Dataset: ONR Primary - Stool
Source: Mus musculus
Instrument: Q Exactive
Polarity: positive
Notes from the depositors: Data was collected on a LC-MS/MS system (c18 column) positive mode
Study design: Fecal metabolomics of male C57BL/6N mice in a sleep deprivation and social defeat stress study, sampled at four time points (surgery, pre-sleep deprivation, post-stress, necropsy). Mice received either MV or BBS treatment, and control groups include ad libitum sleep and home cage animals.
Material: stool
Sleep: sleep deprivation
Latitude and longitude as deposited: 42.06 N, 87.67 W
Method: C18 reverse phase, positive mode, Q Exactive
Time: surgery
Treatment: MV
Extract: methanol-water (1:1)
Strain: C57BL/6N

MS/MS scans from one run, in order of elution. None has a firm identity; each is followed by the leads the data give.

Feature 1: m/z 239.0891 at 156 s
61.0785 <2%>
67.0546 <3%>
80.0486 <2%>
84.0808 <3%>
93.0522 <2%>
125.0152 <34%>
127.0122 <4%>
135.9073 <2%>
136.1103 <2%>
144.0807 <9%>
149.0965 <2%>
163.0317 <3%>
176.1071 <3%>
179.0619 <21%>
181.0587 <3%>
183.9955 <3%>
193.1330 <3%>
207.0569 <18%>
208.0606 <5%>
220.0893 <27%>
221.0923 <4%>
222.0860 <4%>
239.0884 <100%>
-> Best ion formula, uncertain: C10H16NaO5+. This ion alone may not settle the call.

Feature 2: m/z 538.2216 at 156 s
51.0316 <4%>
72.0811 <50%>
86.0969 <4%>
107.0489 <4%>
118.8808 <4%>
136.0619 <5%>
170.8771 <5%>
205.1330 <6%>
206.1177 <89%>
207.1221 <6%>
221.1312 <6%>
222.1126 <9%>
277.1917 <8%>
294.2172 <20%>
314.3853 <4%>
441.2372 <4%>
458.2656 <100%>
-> Ion C25H36N3O8S+, likely [M+H]+ of C25H35N3O8S; structure open. Confidence 0.79.
Fragment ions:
- 72.0811: C4H10N+
- 205.1330: C12H17N2O+
- 206.1177: C12H16NO2+
- 221.1312: C9H21N2O2S+
- 222.1126: C12H16NO3+
- 277.1917: C16H25N2O2+
- 294.2172: C16H28N3O2+
- 458.2656: C25H36N3O5+ loss of SO3

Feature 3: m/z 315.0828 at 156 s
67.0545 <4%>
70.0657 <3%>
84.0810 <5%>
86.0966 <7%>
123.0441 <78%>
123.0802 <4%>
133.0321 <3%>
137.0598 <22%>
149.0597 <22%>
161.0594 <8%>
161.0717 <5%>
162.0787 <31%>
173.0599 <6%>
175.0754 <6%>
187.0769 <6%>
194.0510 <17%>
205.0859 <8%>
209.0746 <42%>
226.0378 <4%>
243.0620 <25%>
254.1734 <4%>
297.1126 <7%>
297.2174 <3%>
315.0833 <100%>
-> By mass alone: 123.0441 C7H7O2+, 86.0966 C5H12N+, 84.0810 C5H10N+. Tentative formulas, best first: C13H19N2O3S2+, score 0.17. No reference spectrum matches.

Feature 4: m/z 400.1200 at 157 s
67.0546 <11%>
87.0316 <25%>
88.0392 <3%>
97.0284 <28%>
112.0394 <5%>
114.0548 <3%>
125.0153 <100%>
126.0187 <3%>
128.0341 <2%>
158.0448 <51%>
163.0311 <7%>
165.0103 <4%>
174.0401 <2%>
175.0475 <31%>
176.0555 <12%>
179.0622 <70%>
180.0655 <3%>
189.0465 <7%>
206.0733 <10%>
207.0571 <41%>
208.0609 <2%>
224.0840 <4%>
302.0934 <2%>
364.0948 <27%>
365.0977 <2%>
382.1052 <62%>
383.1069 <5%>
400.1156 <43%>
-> Best ion formula, uncertain: C15H23NNaO10+. This ion alone may not settle the call.

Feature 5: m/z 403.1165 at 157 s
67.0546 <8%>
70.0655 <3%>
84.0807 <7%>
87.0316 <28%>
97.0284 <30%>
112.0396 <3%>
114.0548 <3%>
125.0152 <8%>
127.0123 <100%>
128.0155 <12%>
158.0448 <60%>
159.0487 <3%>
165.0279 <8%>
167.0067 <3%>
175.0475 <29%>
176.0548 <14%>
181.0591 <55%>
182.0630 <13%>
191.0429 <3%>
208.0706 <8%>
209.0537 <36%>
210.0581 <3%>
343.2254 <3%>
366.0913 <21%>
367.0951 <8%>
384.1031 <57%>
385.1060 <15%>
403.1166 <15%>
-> By mass alone: 97.0284 C5H5O2+, 84.0807 C5H10N+, 67.0546 C5H7+. No formula scored well. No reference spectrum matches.

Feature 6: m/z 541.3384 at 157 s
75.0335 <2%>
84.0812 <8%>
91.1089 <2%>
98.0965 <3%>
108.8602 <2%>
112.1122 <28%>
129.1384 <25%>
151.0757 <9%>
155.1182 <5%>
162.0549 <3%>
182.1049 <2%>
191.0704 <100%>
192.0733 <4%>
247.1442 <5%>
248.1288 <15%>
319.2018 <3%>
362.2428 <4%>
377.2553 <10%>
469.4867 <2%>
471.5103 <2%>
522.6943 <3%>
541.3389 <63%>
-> Ion C30H45N4O5+, likely [M+H]+ of C30H44N4O5; structure open. Confidence 0.89.
Fragment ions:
- 84.0812: C5H10N+
- 112.1122: C7H14N+
- 129.1384: C7H17N2+
- 151.0757: C9H11O2+
- 155.1182: C8H15N2O+
- 191.0704: C11H11O3+
- 247.1442: C14H19N2O2+
- 248.1288: C14H18NO3+
- 362.2428: C20H32N3O3+ loss of C10H13NO2
- 377.2553: C20H33N4O3+ loss of C10H12O2
- 541.3389: C30H45N4O5+ precursor

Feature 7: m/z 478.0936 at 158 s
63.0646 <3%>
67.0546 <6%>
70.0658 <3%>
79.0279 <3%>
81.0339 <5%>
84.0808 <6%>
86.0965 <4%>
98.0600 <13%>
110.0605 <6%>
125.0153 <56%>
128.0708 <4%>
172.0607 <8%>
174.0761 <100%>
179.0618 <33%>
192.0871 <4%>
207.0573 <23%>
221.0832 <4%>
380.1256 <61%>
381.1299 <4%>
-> By mass alone: 110.0605 C6H8NO+, 98.0600 C5H8NO+, 84.0808 C5H10N+, 67.0546 C5H7+. No formula scored well. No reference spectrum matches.

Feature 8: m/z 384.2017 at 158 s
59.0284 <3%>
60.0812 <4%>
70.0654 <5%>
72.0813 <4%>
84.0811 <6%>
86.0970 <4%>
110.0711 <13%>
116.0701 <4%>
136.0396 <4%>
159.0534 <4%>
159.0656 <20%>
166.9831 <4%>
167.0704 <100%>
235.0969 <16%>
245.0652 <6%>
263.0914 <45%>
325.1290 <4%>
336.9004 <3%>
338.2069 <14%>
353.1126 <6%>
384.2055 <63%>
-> Tentative formulas, best first: C19H30NO7+, score 0.60. Assuming C19H30NO7+: peaks explained: 325.1290 C16H21O7+, 245.0652 C10H13O7+, 235.0969 C13H15O4+, 167.0704 C9H11O3+, 159.0656 C7H11O4+. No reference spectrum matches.
